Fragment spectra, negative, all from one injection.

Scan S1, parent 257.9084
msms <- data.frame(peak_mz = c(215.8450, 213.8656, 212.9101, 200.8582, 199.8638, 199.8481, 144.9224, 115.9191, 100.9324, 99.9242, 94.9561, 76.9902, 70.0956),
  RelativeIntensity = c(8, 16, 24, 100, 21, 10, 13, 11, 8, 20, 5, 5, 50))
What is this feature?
Likely inorganic or metal-containing ion. Confidence 0.80. Retention 1332 s. Energy setting: 21.5.

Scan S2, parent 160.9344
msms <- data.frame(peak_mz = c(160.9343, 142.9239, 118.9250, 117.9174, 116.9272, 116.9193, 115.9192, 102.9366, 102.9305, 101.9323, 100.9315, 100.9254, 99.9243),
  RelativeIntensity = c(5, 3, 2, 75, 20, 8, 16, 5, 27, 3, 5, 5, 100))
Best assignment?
Likely inorganic or metal-containing ion. Confidence 0.80. The spectrum may be mixed. Retention 1332 s. Energy setting: 21.5.

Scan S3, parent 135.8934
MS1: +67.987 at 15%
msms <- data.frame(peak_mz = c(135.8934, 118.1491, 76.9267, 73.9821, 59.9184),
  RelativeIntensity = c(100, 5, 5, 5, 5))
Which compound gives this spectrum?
Likely inorganic or metal-containing ion. Confidence 0.65. Retention 1334 s. Energy setting: 21.5.

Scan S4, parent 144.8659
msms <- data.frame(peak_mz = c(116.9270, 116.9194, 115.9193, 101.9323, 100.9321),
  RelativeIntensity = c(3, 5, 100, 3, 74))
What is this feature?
Likely inorganic or metal-containing ion. Confidence 0.80. The spectrum may be mixed. Retention 1335 s. Energy setting: 21.5.

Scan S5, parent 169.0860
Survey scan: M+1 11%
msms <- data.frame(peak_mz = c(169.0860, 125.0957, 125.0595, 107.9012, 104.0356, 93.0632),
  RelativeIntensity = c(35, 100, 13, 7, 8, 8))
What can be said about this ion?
Precursor loses CO2 to 125.0957. Retention 1342 s. Energy setting: 21.5.

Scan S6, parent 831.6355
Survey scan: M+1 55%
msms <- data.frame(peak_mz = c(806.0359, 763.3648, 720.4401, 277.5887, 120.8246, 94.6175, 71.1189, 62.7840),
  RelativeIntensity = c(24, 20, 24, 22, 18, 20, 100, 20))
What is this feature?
Best ion formula, uncertain: C50H87O9-. This scan alone may not settle the call. Some main peaks are unassigned, so the spectrum may be mixed. Retention 1343 s. Energy setting: 21.5.

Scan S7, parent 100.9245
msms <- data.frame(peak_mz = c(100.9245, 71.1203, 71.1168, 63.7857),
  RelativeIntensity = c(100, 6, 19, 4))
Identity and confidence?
Likely inorganic or metal-containing ion. This scan alone may not settle the call. Confidence 0.78. The spectrum may be mixed. Retention 1353 s. Energy setting: 21.5.

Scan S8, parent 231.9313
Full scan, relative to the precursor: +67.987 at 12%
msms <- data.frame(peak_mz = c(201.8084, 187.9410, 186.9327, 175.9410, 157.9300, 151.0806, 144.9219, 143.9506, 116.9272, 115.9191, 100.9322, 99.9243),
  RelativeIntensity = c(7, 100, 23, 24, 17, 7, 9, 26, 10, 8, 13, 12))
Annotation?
Likely inorganic or metal-containing ion. Confidence 0.80. Retention 1355 s. Energy setting: 21.5.

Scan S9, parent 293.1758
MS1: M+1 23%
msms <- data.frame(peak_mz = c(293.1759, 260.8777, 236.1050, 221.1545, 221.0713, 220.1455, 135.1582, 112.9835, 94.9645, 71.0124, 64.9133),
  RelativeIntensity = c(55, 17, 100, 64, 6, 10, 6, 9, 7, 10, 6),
  annotation = c("C17H25O4- precursor", NA, "C13H16O4-•", "C14H21O2- (C3H4O2 lost)", NA, NA, NA, NA, NA, NA, NA))
Annotation?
Best ion formula, uncertain: C17H25O4-. The call may need more than this one scan. Confidence 0.83. Retention 1356 s. Energy setting: 21.5.

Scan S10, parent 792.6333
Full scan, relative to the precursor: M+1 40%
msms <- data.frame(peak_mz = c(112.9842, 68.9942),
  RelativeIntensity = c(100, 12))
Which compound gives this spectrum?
Best ion formula, uncertain: C45H87NNaO8-. Another ion of the same compound would help confirm this. Retention 1361 s. Energy setting: 21.5.

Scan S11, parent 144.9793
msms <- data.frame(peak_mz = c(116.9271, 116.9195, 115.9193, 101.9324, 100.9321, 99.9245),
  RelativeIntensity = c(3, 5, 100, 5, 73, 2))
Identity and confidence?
Likely inorganic or metal-containing ion. Confidence 0.80. The spectrum may be mixed. Retention 1363 s. Energy setting: 21.5.

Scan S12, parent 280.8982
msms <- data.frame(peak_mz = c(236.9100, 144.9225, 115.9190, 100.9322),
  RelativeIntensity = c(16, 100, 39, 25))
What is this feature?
Likely inorganic or metal-containing ion. Confidence 0.80. Retention 1364 s. Energy setting: 21.5.

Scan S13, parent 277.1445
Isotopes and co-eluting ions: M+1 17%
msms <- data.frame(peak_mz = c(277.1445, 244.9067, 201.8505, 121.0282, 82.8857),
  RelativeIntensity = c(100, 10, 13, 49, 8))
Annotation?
Composition C16H21O4-; not identified further. Retention 1364 s. Energy setting: 21.5.

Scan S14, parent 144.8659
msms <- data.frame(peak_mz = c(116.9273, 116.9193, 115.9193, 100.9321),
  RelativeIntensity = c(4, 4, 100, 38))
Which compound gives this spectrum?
Likely inorganic or metal-containing ion. Confidence 0.80. The spectrum may be mixed. Retention 1365 s. Energy setting: 21.5.

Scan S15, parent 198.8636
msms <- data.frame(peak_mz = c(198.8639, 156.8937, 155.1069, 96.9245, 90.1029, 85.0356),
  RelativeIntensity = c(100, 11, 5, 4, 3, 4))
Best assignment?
Likely inorganic or metal-containing ion. This scan alone may not settle the call. Confidence 0.78. Retention 1365 s. Energy setting: 21.5.

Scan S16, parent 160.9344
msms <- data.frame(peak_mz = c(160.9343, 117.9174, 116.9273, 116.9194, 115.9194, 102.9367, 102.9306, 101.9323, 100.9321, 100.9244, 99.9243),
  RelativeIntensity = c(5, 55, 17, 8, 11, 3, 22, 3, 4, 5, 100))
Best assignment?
Likely inorganic or metal-containing ion. Confidence 0.80. The spectrum may be mixed. Retention 1368 s. Energy setting: 21.5.

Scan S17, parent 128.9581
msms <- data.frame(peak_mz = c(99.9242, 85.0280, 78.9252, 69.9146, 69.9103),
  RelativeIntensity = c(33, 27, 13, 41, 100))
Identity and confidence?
Likely inorganic or metal-containing ion. Confidence 0.80. The spectrum may be mixed. Retention 1368 s. Energy setting: 21.5.

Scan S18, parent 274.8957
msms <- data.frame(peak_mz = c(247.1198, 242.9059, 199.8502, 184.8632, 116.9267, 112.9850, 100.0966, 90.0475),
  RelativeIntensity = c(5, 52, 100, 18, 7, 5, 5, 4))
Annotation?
Likely inorganic or metal-containing ion. Confidence 0.80. Retention 1371 s. Energy setting: 21.5.

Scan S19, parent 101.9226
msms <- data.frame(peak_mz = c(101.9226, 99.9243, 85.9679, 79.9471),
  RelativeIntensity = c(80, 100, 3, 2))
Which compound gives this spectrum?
Likely inorganic or metal-containing ion. This scan alone may not settle the call. Confidence 0.78. The spectrum may be mixed. Retention 1371 s. Energy setting: 21.5.

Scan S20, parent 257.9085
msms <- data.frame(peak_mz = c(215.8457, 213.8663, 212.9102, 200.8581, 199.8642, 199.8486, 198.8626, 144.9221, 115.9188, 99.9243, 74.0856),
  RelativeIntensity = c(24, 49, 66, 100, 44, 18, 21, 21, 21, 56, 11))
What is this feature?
Likely inorganic or metal-containing ion. Confidence 0.80. Retention 1372 s. Energy setting: 21.5.

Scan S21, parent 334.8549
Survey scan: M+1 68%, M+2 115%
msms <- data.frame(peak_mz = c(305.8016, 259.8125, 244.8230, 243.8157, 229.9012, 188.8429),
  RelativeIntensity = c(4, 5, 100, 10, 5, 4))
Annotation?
Likely inorganic or metal-containing ion. This scan alone may not settle the call. Confidence 0.78. Retention 1373 s. Energy setting: 21.5.

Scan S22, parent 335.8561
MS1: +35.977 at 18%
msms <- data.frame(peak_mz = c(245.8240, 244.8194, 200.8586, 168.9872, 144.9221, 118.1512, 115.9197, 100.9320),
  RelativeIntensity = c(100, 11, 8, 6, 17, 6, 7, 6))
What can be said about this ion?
Likely inorganic or metal-containing ion. Confidence 0.80. Retention 1374 s. Energy setting: 21.5.

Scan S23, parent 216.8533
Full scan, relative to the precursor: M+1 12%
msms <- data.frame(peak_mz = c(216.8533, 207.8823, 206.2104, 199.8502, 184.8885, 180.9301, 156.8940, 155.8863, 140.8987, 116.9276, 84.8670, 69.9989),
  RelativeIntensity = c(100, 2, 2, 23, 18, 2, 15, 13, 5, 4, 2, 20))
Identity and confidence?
Likely inorganic or metal-containing ion. Confidence 0.80. Retention 1380 s. Energy setting: 21.5.

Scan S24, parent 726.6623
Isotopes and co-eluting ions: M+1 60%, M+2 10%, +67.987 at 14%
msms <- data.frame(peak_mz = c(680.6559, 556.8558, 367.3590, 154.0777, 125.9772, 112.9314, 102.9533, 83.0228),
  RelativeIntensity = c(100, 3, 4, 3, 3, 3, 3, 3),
  annotation = c("C43H86NO4- (CH2O2 lost)", NA, NA, NA, NA, NA, NA, NA))
What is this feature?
Best ion formula, uncertain: C44H88NO6-. Likely class: Sphingolipids. Confidence 0.89. Retention 1395 s. Energy setting: 21.5.

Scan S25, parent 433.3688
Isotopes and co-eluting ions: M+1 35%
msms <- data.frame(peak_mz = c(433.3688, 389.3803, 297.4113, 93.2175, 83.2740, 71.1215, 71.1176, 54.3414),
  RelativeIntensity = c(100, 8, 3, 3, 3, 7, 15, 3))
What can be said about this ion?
Composition C28H49O3-; not identified further. This scan alone may not settle the call. Retention 1396 s. Energy setting: 21.5.

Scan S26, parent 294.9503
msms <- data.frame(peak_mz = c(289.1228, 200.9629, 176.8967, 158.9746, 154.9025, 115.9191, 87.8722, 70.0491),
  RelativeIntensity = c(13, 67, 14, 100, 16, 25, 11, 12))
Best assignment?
Likely inorganic or metal-containing ion. Confidence 0.80. Retention 1401 s. Energy setting: 21.5.

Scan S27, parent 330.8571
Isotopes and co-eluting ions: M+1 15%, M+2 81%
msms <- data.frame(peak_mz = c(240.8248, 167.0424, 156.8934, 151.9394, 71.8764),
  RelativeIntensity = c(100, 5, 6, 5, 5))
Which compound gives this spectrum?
Likely inorganic or metal-containing ion. Confidence 0.65. Retention 1401 s. Energy setting: 21.5.

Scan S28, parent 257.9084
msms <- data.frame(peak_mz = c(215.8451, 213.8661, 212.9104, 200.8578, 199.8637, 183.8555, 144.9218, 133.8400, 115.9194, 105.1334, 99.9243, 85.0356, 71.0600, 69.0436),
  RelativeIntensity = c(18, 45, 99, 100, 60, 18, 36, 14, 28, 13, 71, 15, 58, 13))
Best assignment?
Likely inorganic or metal-containing ion. Confidence 0.80. Retention 1404 s. Energy setting: 21.5.

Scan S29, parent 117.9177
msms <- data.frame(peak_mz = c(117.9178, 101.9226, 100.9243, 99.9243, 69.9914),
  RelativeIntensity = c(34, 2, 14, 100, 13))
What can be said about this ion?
Likely inorganic or metal-containing ion. This scan alone may not settle the call. Confidence 0.78. The spectrum may be mixed. Retention 1413 s. Energy setting: 21.5.

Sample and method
Species: Solanum lycopersicum
MS platform: Thermo Q Exactive Plus Orbitrap
Strain: Moneymaker
Extract: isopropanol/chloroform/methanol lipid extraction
Method: C30 reversed phase, negative mode
Material: roots
Treatment: hypoxia (48 h waterlogging)
Sample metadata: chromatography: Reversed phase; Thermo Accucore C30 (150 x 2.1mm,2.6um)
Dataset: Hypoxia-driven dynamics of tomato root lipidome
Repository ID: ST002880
